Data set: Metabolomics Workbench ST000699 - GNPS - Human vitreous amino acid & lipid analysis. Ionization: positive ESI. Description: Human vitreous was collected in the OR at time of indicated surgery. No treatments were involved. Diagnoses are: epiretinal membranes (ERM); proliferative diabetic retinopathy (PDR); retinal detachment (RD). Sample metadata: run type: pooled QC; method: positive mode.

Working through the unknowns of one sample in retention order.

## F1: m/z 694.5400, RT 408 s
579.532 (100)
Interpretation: Best ion formula, uncertain: C37H77NO8P+. A better scan would help confirm this.

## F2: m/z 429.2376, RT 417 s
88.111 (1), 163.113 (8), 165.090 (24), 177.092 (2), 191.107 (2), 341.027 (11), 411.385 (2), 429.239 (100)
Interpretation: Best ion formula, uncertain: C24H33N2O5+.
Assigned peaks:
88.111: C5H14N+
163.113: C11H15O+
165.090: C10H13O2+
177.092: C11H13O2+
191.107: C12H15O2+
429.239: C24H33N2O5+ (precursor)

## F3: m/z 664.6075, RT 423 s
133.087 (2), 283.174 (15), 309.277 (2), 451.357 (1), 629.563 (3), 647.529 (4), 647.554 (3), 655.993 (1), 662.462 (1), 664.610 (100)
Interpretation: Small ions: 133.087 C6H13O3+. Formula: undetermined. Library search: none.
